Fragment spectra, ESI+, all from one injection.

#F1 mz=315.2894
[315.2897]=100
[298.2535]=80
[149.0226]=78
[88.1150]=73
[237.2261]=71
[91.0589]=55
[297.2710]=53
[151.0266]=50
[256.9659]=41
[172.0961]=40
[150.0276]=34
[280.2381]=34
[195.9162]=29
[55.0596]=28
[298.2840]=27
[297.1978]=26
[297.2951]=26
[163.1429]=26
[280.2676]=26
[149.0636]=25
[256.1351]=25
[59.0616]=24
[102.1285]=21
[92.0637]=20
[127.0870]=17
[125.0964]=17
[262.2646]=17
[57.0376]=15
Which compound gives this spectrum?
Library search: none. Formula: undetermined. Small ions: 102.1285 C6H16N+. Elutes at 200 s.

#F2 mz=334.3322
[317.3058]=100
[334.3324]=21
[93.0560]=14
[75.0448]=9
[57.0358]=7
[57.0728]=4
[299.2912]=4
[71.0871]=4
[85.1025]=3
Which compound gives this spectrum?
Ion formula probably C19H44NO3+. Another ion of the same compound would help confirm this. (p = 0.85). Elutes at 201 s.
Assigned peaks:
- m/z 75.0448 C3H7O2+
- m/z 317.3058 C19H41O3+ (loss of NH3)
- m/z 334.3324 C19H44NO3+ (precursor)

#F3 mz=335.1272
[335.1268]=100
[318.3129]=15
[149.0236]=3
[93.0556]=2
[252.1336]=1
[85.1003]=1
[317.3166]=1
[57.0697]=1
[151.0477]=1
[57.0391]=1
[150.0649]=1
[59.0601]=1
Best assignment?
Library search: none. Formula: undetermined. Small ions: 93.0556 C3H9O3+, 85.1003 C6H13+, 57.0697 C4H9+. Elutes at 203 s.

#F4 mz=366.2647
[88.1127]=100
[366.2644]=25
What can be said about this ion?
Ion formula probably C21H36NO4+. (p = 0.85). Elutes at 203 s.
Assigned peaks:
- m/z 88.1127 C5H14N+
- m/z 366.2644 C21H36NO4+ (precursor)

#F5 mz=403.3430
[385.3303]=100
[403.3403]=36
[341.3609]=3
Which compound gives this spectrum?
Tentatively [3-hydroxy-2,2-bis(hydroxymethyl)propyl] octadecanoate, CCCCCCCCCCCCCCCCCC(=O)OCC(CO)(CO)CO or a related isomer (C23H46O5, [M+H]+). Likely class: Fatty Acyls. (p = 0.51). Elutes at 203 s.
Possible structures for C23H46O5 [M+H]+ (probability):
- [3-hydroxy-2,2-bis(hydroxymethyl)propyl] octadecanoate, CCCCCCCCCCCCCCCCCC(=O)OCC(CO)(CO)CO 0.22
- CC(CCC(C(=O)OCC(CO)(CO)CO)C(C)CC(C)(C)C)CC(C)(C)C 0.06
- not listed 0.72
Assigned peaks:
- m/z 385.3303 C23H45O4+ (loss of H2O)
- m/z 403.3403 C23H47O5+ (precursor)

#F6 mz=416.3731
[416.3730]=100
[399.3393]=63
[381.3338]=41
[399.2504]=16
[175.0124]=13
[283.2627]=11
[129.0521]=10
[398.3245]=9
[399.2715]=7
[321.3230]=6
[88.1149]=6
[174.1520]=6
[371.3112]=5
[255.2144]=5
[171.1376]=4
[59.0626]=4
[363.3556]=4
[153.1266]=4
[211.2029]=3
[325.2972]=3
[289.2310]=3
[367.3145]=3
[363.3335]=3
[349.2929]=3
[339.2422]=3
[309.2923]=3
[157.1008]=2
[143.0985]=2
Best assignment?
Composition C24H50NO4+; not identified further. A better scan would help confirm this. Elutes at 204 s.

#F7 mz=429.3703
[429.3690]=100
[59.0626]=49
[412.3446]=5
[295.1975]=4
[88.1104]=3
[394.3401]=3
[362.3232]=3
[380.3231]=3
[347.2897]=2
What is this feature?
Composition C24H49N2O4+; not identified further. Another ion of the same compound would help confirm this. Elutes at 204 s.

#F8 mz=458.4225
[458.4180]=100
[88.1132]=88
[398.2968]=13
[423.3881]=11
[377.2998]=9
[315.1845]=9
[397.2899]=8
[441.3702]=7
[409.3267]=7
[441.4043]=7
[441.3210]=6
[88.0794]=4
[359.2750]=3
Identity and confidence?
Ion formula probably C27H56NO4+. A better scan would help confirm this. Elutes at 204 s.

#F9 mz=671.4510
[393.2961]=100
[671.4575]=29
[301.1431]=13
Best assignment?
Ion formula probably C38H64NaO8+. (p = 0.69). Elutes at 204 s.
Assigned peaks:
- m/z 301.1431 C18H21O4+
- m/z 393.2961 C22H42NaO4+

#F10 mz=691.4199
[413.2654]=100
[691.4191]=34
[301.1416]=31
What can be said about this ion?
Composition C40H60NaO8+; not identified further. A better scan would help confirm this. (p = 0.92). Elutes at 205 s.
Assigned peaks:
- m/z 413.2654 C24H38NaO4+
- m/z 691.4191 C40H60NaO8+ (precursor)

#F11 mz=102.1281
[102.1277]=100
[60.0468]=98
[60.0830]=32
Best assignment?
Ion formula probably C6H16N+. Some main peaks are unassigned, so the spectrum may be mixed. Elutes at 205 s.

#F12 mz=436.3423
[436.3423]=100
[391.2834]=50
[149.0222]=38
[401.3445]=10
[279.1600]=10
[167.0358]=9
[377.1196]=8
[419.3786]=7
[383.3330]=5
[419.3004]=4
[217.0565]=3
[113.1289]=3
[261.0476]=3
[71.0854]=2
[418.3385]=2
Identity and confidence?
Ion C26H46NO4+, likely [M+NH4]+ of C26H42O4; structure open. Likely class: Benzene and substituted derivatives. A better scan would help confirm this. (p = 0.84). Elutes at 207 s.
Assigned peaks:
- m/z 149.0222 C8H5O3+
- m/z 279.1600 C16H23O4+
- m/z 391.2834 C24H39O4+ (loss of C2H7N)
- m/z 436.3423 C26H46NO4+ (precursor)

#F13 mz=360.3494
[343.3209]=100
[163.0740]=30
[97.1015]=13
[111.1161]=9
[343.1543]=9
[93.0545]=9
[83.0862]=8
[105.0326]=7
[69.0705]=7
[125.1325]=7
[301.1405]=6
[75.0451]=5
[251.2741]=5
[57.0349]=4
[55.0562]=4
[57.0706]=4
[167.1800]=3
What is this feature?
Tentatively the lipid MG O-18:1 (C21H42O3, [M+NH4]+). (p = 0.66). Elutes at 208 s.
Assigned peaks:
- m/z 69.0705 C5H9+
- m/z 83.0862 C6H11+
- m/z 93.0545 C3H9O3+
- m/z 97.1015 C7H13+
- m/z 111.1161 C8H15+
- m/z 125.1325 C9H17+
- m/z 251.2741 C18H35+
- m/z 343.3209 C21H43O3+ (loss of NH3)

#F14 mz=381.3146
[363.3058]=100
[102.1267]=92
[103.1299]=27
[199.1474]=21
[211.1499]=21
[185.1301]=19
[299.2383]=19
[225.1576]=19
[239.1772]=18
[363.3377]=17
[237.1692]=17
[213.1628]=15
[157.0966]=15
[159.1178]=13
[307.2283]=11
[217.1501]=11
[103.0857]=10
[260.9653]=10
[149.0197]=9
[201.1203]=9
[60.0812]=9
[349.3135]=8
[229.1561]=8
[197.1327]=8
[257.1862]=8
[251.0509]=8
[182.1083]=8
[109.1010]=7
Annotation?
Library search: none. Formula: undetermined. Small ions: 159.1178 C12H15+, 109.1010 C8H13+, 103.0857 C4H11N2O+, 102.1267 C6H16N+, 60.0812 C3H10N+. Elutes at 208 s.

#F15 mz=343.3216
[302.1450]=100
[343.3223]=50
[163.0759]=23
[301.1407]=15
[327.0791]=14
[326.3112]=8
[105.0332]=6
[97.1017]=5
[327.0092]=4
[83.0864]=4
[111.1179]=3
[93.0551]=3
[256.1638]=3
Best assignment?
Composition C21H43O3+; not identified further. Some main peaks are unassigned, so the spectrum may be mixed. Elutes at 213 s.

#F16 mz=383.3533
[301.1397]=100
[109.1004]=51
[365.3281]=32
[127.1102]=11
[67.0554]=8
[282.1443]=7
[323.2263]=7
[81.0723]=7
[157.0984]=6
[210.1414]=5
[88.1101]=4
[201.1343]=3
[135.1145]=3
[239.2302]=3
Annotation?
Composition C24H47O3+; not identified further. Another ion of the same compound would help confirm this. Elutes at 216 s.

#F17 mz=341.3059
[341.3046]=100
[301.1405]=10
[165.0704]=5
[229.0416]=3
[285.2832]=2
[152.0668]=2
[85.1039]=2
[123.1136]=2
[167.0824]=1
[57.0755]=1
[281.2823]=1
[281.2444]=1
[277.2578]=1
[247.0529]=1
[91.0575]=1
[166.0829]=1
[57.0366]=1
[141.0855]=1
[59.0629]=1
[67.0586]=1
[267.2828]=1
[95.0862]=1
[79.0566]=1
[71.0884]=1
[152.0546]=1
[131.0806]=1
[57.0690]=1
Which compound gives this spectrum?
Composition C21H41O3+; not identified further. A better scan would help confirm this. Elutes at 218 s.

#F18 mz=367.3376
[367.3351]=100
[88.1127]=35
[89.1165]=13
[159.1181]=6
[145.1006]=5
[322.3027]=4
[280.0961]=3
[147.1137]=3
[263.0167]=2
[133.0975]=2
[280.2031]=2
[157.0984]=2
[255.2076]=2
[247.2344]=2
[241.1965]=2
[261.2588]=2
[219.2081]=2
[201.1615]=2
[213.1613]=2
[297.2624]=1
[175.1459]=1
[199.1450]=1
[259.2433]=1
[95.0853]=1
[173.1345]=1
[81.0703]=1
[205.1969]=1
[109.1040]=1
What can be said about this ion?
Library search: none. Formula: undetermined. Small ions: 145.1006 C11H13+, 88.1127 C5H14N+. Elutes at 218 s.

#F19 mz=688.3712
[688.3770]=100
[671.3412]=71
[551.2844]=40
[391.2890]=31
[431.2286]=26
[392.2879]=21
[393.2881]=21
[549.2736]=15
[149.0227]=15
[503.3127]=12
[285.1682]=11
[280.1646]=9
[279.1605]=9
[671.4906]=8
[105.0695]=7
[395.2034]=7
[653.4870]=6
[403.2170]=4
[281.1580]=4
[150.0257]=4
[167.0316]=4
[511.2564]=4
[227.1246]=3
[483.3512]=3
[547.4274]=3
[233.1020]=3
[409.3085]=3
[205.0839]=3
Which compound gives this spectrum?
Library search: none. Formula: undetermined. Mass differences fit NH3 to 671.3412. Small ions: 105.0695 C8H9+. Elutes at 219 s.

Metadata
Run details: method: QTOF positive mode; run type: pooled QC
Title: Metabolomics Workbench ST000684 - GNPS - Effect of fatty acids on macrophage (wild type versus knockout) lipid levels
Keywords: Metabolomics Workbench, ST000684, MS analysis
